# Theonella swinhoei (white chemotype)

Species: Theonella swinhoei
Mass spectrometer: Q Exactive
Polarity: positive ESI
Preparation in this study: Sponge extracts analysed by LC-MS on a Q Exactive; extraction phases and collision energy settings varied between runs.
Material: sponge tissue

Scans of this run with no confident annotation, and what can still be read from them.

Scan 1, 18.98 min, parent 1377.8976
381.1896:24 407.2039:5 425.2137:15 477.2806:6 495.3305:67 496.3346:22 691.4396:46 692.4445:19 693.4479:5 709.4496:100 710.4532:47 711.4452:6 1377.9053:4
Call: Tentative composition C74H130NaO21+. Another ion of the same compound would help confirm this. Much of the strong signal is not assigned to this ion.

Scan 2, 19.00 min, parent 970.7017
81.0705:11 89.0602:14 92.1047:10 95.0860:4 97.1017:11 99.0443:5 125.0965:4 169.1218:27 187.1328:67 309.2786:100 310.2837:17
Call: Fragments with one fitting formula: 97.1017 C7H13+, 89.0602 C4H9O2+, 81.0705 C6H9+.

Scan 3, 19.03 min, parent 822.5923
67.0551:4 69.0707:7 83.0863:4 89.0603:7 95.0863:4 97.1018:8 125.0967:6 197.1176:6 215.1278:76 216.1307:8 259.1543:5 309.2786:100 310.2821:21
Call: Fragments with one fitting formula: 125.0967 C8H13O+, 97.1018 C7H13+, 89.0603 C4H9O2+, 69.0707 C5H9+.

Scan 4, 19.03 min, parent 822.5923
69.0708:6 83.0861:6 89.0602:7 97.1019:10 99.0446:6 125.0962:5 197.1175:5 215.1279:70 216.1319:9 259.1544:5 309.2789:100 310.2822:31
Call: Fragments with one fitting formula: 99.0446 C5H7O2+, 97.1019 C7H13+, 89.0602 C4H9O2+, 83.0861 C6H11+, 69.0708 C5H9+.

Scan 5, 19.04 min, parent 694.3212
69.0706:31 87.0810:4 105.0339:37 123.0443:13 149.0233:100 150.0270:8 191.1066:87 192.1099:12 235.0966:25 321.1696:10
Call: Likely formula C38H44O11 ([M+NH4]+, ion C38H48NO11+).
Peak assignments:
- 321.1696 = C18H25O5+
- 235.0966 = C13H15O4+
- 191.1066 = C12H15O2+
- 149.0233 = C8H5O3+
- 123.0443 = C7H7O2+
- 105.0339 = C7H5O+
- 87.0810 = C5H11O+
- 69.0706 = C5H9+

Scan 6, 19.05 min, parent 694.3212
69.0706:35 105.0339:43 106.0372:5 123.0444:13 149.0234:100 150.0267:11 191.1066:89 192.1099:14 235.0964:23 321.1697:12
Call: Likely formula C38H44O11 ([M+NH4]+, ion C38H48NO11+).
Peak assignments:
- 321.1697 = C18H25O5+
- 235.0964 = C13H15O4+
- 191.1066 = C12H15O2+
- 149.0234 = C8H5O3+
- 123.0444 = C7H7O2+
- 105.0339 = C7H5O+
- 69.0706 = C5H9+

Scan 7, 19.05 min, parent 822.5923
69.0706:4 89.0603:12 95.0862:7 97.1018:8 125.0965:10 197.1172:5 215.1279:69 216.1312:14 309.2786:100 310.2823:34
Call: Fragments with one fitting formula: 125.0965 C8H13O+, 97.1018 C7H13+, 95.0862 C7H11+, 89.0603 C4H9O2+.

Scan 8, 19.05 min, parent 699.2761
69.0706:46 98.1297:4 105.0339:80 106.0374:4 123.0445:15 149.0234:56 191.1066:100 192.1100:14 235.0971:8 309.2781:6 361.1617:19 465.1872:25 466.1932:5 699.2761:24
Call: Likely formula C38H44O11 ([M+Na]+, ion C38H44NaO11+). Another ion of the same compound would help confirm this.
Peak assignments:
- 699.2761 = C38H44NaO11+ (precursor)
- 361.1617 = C27H21O+
- 235.0971 = C13H15O4+
- 191.1066 = C12H15O2+
- 149.0234 = C8H5O3+
- 123.0445 = C7H7O2+
- 105.0339 = C7H5O+
- 69.0706 = C5H9+

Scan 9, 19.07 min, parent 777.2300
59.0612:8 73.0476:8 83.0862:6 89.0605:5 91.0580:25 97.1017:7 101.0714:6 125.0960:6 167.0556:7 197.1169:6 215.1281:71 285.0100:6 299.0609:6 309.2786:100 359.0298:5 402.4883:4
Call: Fragments with one fitting formula: 101.0714 C4H9N2O+, 97.1017 C7H13+, 83.0862 C6H11+, 59.0612 C2H7N2+.

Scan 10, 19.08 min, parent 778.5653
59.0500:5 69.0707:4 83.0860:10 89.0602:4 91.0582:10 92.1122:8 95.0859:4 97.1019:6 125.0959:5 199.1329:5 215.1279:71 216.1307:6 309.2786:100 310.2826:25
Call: Fragments with one fitting formula: 97.1019 C7H13+, 83.0860 C6H11+.

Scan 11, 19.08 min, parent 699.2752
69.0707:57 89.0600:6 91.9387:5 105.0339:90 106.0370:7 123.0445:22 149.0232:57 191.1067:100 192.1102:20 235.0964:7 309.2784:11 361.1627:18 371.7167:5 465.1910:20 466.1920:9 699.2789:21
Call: Likely formula C38H44O11 ([M+Na]+, ion C38H44NaO11+). Another ion of the same compound would help confirm this.
Peak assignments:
- 699.2789 = C38H44NaO11+ (precursor)
- 361.1627 = C18H26NaO6+
- 235.0964 = C13H15O4+
- 191.1067 = C12H15O2+
- 149.0232 = C8H5O3+
- 123.0445 = C7H7O2+
- 105.0339 = C7H5O+
- 69.0707 = C5H9+

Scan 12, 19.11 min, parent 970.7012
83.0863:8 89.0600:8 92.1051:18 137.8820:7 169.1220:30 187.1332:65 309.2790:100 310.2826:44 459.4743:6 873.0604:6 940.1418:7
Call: Fragments with one fitting formula: 89.0600 C4H9O2+, 83.0863 C6H11+.

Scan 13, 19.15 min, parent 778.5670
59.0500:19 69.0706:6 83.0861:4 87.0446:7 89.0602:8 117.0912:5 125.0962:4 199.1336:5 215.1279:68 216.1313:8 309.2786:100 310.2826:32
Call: Fragments with one fitting formula: 117.0912 C6H13O2+, 89.0602 C4H9O2+, 87.0446 C4H7O2+, 69.0706 C5H9+, 59.0500 C3H7O+.

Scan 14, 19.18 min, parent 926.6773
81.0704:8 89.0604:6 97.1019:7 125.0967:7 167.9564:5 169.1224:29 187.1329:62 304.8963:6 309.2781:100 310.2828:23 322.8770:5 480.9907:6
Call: Fragments with one fitting formula: 125.0967 C8H13O+, 97.1019 C7H13+, 89.0604 C4H9O2+, 81.0704 C6H9+.

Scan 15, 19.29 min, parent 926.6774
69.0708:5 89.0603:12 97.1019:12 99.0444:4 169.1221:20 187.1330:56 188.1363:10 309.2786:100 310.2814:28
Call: Fragments with one fitting formula: 97.1019 C7H13+, 89.0603 C4H9O2+.

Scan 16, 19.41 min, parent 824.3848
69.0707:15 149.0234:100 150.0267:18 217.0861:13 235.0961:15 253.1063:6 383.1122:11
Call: Tentative composition C44H58NO14+. A better scan would help confirm this.
Peak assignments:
- 217.0861 = C13H13O3+
- 149.0234 = C8H5O3+
- 69.0707 = C5H9+

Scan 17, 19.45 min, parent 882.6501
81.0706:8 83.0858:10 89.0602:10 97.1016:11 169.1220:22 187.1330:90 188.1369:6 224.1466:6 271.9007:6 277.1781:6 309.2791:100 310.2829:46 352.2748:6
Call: Fragments with one fitting formula: 97.1016 C7H13+, 89.0602 C4H9O2+, 83.0858 C6H11+, 81.0706 C6H9+.

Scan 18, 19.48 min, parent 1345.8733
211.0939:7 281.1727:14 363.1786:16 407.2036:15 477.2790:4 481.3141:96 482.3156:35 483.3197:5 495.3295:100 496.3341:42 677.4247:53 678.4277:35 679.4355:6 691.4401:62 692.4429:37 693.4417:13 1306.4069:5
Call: Likely formula C73H126O20 ([M+Na]+, ion C73H126NaO20+).
Ranked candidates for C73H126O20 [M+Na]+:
- COC1CC(C)OC(CCC(C)C(O)C(C)C2OC(=O)C(C)=CCC(O)CC3C=CCC(CC(OC)C(C)C(O)CC(O)C(C)C(C(C)C(O)C(C)CCC4CC(OC)CC(C)O4)OC(=O)C(C)=CCC(O)CC4C=CCC(CC(OC)CC(O)CC(O)C2C)O4)O3)C1 0.10
- bistheonellide C, COC1CC(C)OC(CCC(C)C(O)C(C)C2OC(=O)C(C)=CCC(O)CC3C=CCC(CC(OC)C(C)C(O)CC(O)C(C)C(C(C)C(O)C(C)CCC4CC(OC)CC(C)O4)OC(=O)C(C)=CCC(O)CC4C=CCC(CC(O)C(C)C(O)CC(O)C2C)O4)O3)C1 0.06
- COC1CC(C)OC(CCC(C)C(O)C(C)C2CC(O)CC(O)C(C)C(OC)CC3CC=CC(CC(O)CC=C(C)C(=O)OC(C(C)C(O)C(C)CCC4CC(OC)CC(C)O4)C(C)C(O)CC(O)C(C)C(OC)CC4CC=CC(CC(O)CC=C(C)C(=O)O2)O4)O3)C1 (in silico) 0.06
- COC1CCOC(CCC(C)C(O)C(C)C2OC(=O)C(C)=CCC(O)CC3C=CCC(CC(OC)C(C)C(O)CC(O)C(C)C(C(C)C(O)C(C)CCC4CC(OC)CC(C)O4)OC(=O)C(C)=CCC(O)CC4C=CCC(CC(OC)C(C)C(O)CC(O)C2C)O4)O3)C1 0.05
- COC1CC(C)OC(CCC(C)C(O)C(C)C2OC(=O)C(C)=CCC(O)CC3C=CCC(CC(OC)C(C)C(O)CC(O)C(C)C(C(C)C(O)C(C)CCC4CC(O)CC(C)O4)OC(=O)C(C)=CCC(O)CC4C=CCC(CC(OC)C(C)C(O)CC(O)C2C)O4)O3)C1 (in silico) 0.04
- not listed 0.69
Peak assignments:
- 407.2036 = C29H27O2+
- 363.1786 = C18H28NaO6+
- 281.1727 = C14H26NaO4+
- 211.0939 = C9H16NaO4+

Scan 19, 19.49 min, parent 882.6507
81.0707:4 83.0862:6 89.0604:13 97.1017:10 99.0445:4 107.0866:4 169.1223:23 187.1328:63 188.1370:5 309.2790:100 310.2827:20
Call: Fragments with one fitting formula: 97.1017 C7H13+, 89.0604 C4H9O2+, 83.0862 C6H11+.

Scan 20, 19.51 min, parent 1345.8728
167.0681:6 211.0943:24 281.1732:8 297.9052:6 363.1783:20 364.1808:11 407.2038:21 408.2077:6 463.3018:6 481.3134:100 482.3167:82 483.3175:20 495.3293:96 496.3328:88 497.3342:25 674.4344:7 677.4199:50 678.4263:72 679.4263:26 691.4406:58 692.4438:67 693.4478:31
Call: Likely formula C73H126O20 ([M+Na]+, ion C73H126NaO20+).
Ranked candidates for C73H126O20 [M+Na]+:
- COC1CC(C)OC(CCC(C)C(O)C(C)C2OC(=O)C(C)=CCC(O)CC3C=CCC(CC(OC)C(C)C(O)CC(O)C(C)C(C(C)C(O)C(C)CCC4CC(OC)CC(C)O4)OC(=O)C(C)=CCC(O)CC4C=CCC(CC(OC)CC(O)CC(O)C2C)O4)O3)C1 0.10
- bistheonellide C, COC1CC(C)OC(CCC(C)C(O)C(C)C2OC(=O)C(C)=CCC(O)CC3C=CCC(CC(OC)C(C)C(O)CC(O)C(C)C(C(C)C(O)C(C)CCC4CC(OC)CC(C)O4)OC(=O)C(C)=CCC(O)CC4C=CCC(CC(O)C(C)C(O)CC(O)C2C)O4)O3)C1 0.06
- COC1CC(C)OC(CCC(C)C(O)C(C)C2CC(O)CC(O)C(C)C(OC)CC3CC=CC(CC(O)CC=C(C)C(=O)OC(C(C)C(O)C(C)CCC4CC(OC)CC(C)O4)C(C)C(O)CC(O)C(C)C(OC)CC4CC=CC(CC(O)CC=C(C)C(=O)O2)O4)O3)C1 (in silico) 0.06
- COC1CCOC(CCC(C)C(O)C(C)C2OC(=O)C(C)=CCC(O)CC3C=CCC(CC(OC)C(C)C(O)CC(O)C(C)C(C(C)C(O)C(C)CCC4CC(OC)CC(C)O4)OC(=O)C(C)=CCC(O)CC4C=CCC(CC(OC)C(C)C(O)CC(O)C2C)O4)O3)C1 0.05
- COC1CC(C)OC(CCC(C)C(O)C(C)C2OC(=O)C(C)=CCC(O)CC3C=CCC(CC(OC)C(C)C(O)CC(O)C(C)C(C(C)C(O)C(C)CCC4CC(O)CC(C)O4)OC(=O)C(C)=CCC(O)CC4C=CCC(CC(OC)C(C)C(O)CC(O)C2C)O4)O3)C1 (in silico) 0.04
- not listed 0.69
Peak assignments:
- 496.3328 = C33H45NaO2+•
- 482.3167 = C32H43NaO2+•
- 463.3018 = C34H39O+
- 407.2038 = C29H27O2+
- 363.1783 = C18H28NaO6+
- 281.1732 = C14H26NaO4+
- 211.0943 = C9H16NaO4+
- 167.0681 = C7H12NaO3+

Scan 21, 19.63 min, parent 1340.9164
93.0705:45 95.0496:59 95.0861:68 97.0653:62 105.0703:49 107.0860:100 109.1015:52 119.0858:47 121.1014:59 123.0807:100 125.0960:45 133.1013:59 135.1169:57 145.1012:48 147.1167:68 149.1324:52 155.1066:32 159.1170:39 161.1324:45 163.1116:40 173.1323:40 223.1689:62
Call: Tentative composition C73H130NO20+.
Peak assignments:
- 173.1323 = C13H17+
- 163.1116 = C11H15O+
- 161.1324 = C12H17+
- 159.1170 = C12H15+
- 155.1066 = C9H15O2+
- 149.1324 = C11H17+
- 147.1167 = C11H15+
- 145.1012 = C11H13+
- 135.1169 = C10H15+
- 133.1013 = C10H13+
- 125.0960 = C8H13O+
- 123.0807 = C8H11O+
- 121.1014 = C9H13+
- 119.0858 = C9H11+
- 109.1015 = C8H13+
- 107.0860 = C8H11+
- 105.0703 = C8H9+
- 97.0653 = C6H9O+
- 95.0861 = C7H11+
- 95.0496 = C6H7O+
- 93.0705 = C7H9+

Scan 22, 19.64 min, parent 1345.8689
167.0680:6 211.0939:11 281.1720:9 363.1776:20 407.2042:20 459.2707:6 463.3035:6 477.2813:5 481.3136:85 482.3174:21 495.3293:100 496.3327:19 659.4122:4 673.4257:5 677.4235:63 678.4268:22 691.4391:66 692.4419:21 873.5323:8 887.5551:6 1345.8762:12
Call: Likely formula C73H126O20 ([M+Na]+, ion C73H126NaO20+).
